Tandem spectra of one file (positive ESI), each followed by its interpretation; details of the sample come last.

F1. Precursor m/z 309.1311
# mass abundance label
1 79.054 4 C6H7+
2 81.070 21 C6H9+
3 84.044 10
4 95.086 5 C7H11+
5 99.080 26 C6H11O+
6 120.058 16 C8H8O+•
7 122.939 4
8 123.044 8 C7H7O2+
9 123.080 4 C8H11O+
10 123.117 15 C9H15+
11 147.044 3 C9H7O2+
12 151.073 5 C7H12NaO2+
13 154.048 7
14 163.075 6 C10H11O2+
15 169.049 6 C8H9O4+
16 202.107 8
17 202.122 8
18 205.976 29
19 212.972 6
20 216.122 7
21 221.048 4
22 226.951 5
23 230.983 7
24 233.971 12
25 239.059 4
26 268.116 20
27 286.088 7
28 309.131 100 C14H22NaO6+ (precursor)
-> C14H22NaO6+; most likely C14H22O6 as [M+Na]+. No structure assigned. A better scan would help confirm this. tR 3.3 min.

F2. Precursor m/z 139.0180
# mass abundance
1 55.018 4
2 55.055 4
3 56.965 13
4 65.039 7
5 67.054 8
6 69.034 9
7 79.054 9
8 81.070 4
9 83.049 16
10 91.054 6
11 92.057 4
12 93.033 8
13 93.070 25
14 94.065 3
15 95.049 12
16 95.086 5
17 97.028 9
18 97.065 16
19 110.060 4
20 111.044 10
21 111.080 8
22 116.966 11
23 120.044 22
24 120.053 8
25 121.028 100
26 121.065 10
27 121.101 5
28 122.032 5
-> Reads as calcium adduct ion (CaC4H7N2O+). A better scan would help confirm this. tR 4.1 min.

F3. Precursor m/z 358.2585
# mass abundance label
1 62.060 5 C2H8NO+
2 72.081 3
3 81.070 6 C6H9+
4 84.081 3
5 86.096 3
6 95.049 1
7 95.086 1
8 101.023 5 C4H5O3+
9 102.091 100 C5H12NO+
10 103.095 3
11 121.065 1
12 123.117 16 C9H15+
13 128.107 4 C7H14NO+
14 157.086 1
15 160.133 1
16 163.073 2
17 165.088 2
18 171.149 2
19 175.097 1
20 177.089 2
21 184.170 2
22 211.144 2
23 272.080 1
24 358.259 54 C19H36NO5+ (precursor)
-> Ion formula probably C19H36NO5+. tR 3.9 min.
Ranked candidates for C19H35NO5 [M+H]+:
- CCCCOC(=O)CCC(=O)OC1CC(C)(C)N(CCO)C(C)(C)C1 (in silico) 12%
- other 88%

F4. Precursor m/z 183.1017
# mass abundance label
1 55.055 7 C4H7+
2 57.070 11 C4H9+
3 72.081 37
4 83.049 9 C5H7O+
5 85.028 19 C4H5O2+
6 93.070 6 C7H9+
7 95.049 5 C6H7O+
8 95.085 5 C7H11+
9 99.044 8 C5H7O2+
10 100.076 31
11 111.044 12 C6H7O2+
12 113.023 23 C5H5O3+
13 113.964 18
14 119.086 11 C9H11+
15 121.065 5 C8H9O+
16 123.044 14 C7H7O2+
17 123.080 6 C8H11O+
18 125.060 22 C7H9O2+
19 131.974 7
20 137.096 9 C9H13O+
21 139.075 28 C8H11O2+
22 147.080 5 C10H11O+
23 159.969 6
24 164.107 9
25 165.091 16 C10H13O2+
26 166.086 7
27 167.070 17 C9H11O3+
28 183.102 100 C10H15O3+ (precursor)
-> Ion formula C10H15O3+; adduct and structure open. tR 3.8 min.

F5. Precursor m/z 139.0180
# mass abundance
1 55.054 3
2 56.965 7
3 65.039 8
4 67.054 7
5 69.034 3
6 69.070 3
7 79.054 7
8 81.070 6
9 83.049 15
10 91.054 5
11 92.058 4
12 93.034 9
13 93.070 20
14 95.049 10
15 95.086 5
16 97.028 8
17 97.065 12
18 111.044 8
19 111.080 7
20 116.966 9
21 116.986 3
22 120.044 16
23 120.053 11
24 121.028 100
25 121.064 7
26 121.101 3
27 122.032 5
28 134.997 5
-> Reads as calcium adduct ion (CaC4H7N2O+). A better scan would help confirm this. tR 3.9 min.

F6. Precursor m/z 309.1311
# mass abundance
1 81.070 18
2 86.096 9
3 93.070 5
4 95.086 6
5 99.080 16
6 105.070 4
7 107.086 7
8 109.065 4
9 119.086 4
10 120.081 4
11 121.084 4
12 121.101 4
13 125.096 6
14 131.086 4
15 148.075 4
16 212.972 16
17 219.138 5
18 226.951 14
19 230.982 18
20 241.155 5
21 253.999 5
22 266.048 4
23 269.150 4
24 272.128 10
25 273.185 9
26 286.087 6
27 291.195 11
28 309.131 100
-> Fragments with one fitting formula: 148.075 C9H10NO+, 131.086 C10H11+, 125.096 C8H13O+, 121.101 C9H13+, 120.081 C8H10N+, 119.086 C9H11+, 109.065 C7H9O+, 107.086 C8H11+, 105.070 C8H9+, 99.080 C6H11O+, 95.086 C7H11+, 93.070 C7H9+, 86.096 C5H12N+, 81.070 C6H9+. Possible markers: 120.081 (phenylalanine immonium), 86.096 (leucine or isoleucine immonium). tR 4.0 min.

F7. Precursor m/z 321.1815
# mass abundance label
1 69.070 13 C5H9+
2 95.049 3
3 119.049 3
4 119.085 3
5 121.101 3
6 123.044 11 C7H7O2+
7 136.076 42 C8H10NO+
8 145.101 3
9 147.044 6 C9H7O2+
10 151.039 3
11 163.112 5 C11H15O+
12 165.055 100 C9H9O3+
13 166.058 6
14 181.122 3
15 182.081 48 C9H12NO3+
16 204.138 14 C13H18NO+
17 207.113 7 C11H15N2O2+
18 231.065 22
19 250.144 58 C14H20NO3+
20 251.147 5
21 253.118 7 C12H17N2O4+
22 257.047 4
23 257.081 3
24 275.176 6 C16H23N2O2+
25 277.071 8
26 285.149 3
27 303.050 8
28 303.160 5
-> C17H25N2O4+; most likely C17H24N2O4 as [M+H]+. No structure assigned. tR 3.9 min.
Ranked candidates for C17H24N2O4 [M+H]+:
- CC(C)=CCOc1ccc(CC(NC(=O)C(C)N)C(=O)O)cc1 (in silico) 15%
- other 85%

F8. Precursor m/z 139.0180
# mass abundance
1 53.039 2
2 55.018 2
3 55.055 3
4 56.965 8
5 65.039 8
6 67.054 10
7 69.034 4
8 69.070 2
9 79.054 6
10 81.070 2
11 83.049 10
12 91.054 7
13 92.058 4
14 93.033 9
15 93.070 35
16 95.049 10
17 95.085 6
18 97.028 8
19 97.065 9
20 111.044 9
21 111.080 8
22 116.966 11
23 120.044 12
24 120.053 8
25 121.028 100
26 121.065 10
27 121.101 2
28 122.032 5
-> Fragments with one fitting formula: 65.039 C5H5+. tR 3.4 min.

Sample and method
Source: Alternaria
Mass spectrometer: Q Exactive
Preparation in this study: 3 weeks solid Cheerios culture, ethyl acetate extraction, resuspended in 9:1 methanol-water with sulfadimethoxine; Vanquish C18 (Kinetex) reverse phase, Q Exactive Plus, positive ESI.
Extract: ethyl acetate
Method: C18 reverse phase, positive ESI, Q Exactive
Time: 3 weeks
Material: fungal culture extract
Study: Chemical and Genetic Fungal Diversity
